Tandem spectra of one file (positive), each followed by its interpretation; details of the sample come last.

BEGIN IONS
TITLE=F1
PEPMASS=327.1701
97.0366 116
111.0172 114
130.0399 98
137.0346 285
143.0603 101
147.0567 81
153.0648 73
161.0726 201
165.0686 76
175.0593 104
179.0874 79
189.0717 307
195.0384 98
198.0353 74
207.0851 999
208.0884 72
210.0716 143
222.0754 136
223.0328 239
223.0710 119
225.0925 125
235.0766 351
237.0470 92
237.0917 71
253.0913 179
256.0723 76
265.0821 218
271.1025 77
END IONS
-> Small ions: 143.0603 C9H7N2+. Elutes at 3.7 min.

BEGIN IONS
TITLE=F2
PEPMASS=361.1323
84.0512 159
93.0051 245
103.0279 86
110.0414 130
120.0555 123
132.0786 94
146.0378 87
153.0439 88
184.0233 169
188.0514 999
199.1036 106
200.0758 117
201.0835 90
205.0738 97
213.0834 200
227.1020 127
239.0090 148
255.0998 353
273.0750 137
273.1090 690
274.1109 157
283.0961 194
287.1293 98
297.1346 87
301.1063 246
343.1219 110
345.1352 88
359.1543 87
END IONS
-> Precursor loses H2O to 343.1219. Small ions: 120.0555 C6H6N3+. Elutes at 3.2 min.

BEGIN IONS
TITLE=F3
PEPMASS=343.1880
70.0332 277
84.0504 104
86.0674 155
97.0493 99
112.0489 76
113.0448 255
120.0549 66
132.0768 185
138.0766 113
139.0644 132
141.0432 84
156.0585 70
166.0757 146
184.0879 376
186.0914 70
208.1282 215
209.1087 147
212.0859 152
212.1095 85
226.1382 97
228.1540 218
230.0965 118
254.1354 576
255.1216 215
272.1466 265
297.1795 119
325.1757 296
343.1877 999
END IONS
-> Precursor loses H2O to 325.1757. Small ions: 120.0549 C6H6N3+. Elutes at 2.6 min.

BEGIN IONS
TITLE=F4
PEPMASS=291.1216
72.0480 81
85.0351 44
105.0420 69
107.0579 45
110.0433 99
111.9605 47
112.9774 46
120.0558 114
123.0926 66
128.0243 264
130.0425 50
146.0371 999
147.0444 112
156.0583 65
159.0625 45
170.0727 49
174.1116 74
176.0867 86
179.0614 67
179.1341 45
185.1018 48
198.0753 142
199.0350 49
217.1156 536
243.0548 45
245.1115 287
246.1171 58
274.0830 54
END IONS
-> Tentative composition C16H19O5+. The call may need more than this one scan. Elutes at 3.6 min.

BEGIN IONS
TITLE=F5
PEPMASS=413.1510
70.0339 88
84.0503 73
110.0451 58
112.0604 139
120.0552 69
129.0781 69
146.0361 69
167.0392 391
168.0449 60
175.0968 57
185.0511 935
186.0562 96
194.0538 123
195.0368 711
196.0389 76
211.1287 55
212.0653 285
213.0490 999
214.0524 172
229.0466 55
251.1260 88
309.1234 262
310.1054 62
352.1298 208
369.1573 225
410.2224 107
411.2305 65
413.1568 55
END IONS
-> Small ions: 120.0552 C6H6N3+. Elutes at 3.1 min.

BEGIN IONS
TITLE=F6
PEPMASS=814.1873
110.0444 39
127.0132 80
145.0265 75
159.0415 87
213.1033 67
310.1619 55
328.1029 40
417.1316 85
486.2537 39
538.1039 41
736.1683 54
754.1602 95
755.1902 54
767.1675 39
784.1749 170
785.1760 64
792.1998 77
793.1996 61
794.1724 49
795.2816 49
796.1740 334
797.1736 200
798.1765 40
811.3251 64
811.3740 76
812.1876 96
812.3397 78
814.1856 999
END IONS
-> Precursor loses H2O to 796.1740, CH2O to 784.1749. Elutes at 2.5 min.

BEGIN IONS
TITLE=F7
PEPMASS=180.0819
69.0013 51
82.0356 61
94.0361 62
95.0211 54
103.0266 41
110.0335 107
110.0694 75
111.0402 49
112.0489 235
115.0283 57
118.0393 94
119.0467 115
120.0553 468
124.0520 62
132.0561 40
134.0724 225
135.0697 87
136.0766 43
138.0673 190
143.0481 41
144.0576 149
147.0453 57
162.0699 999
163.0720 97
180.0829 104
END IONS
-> Precursor loses H2O to 162.0699. Elutes at 2.7 min.

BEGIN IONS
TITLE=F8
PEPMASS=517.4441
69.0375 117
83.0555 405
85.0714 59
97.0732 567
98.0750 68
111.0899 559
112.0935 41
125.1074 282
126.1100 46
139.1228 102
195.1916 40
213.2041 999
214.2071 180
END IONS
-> Small ions: 139.1228 C8H15N2+, 125.1074 C7H13N2+. Elutes at 5.4 min.

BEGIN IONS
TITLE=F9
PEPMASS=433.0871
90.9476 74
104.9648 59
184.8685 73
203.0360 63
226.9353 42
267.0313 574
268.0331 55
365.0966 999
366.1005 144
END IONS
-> Formula candidates: C18H22N2NaO5S2+ 0.20. Elutes at 9.2 min.

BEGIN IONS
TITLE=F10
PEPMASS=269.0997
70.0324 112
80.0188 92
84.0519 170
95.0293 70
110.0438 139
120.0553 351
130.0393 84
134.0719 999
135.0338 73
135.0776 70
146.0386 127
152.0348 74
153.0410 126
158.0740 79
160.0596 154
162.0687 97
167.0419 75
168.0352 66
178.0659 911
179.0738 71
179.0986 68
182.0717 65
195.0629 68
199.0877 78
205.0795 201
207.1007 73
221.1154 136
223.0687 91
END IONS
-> Small ions: 130.0393 C7H4N3+, 120.0553 C6H6N3+. Elutes at 2.1 min.

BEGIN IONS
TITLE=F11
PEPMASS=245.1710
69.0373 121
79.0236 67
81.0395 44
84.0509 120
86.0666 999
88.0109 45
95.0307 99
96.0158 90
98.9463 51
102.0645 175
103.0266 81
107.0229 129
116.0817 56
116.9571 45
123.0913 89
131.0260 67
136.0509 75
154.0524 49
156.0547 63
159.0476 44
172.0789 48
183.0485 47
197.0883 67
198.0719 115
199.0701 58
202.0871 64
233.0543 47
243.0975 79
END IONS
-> Small ions: 116.0817 C4H10N3O+. Elutes at 2.4 min.

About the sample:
Sample origin: Amycolatopsis sp. AA4
MS platform: impact HD
Preparation in this study: Culture on ISP2 agar 4 days, extracted with 50% MeOH/water, freeze-dried and resuspended; UltiMate 3000 UPLC, Kinetex 1.7 um C18 column, Bruker Maxis Impact Q-TOF, ESI positive.
Method: C18 reversed phase, positive ESI, Q-TOF (impact HD)
Time: 4 days
Medium: ISP2 agar
Extract: 50% methanol in water
Strain: AA4
Genome: CP024894
Data set: Amycolatopsis sp AA4 - small dataset
Accession: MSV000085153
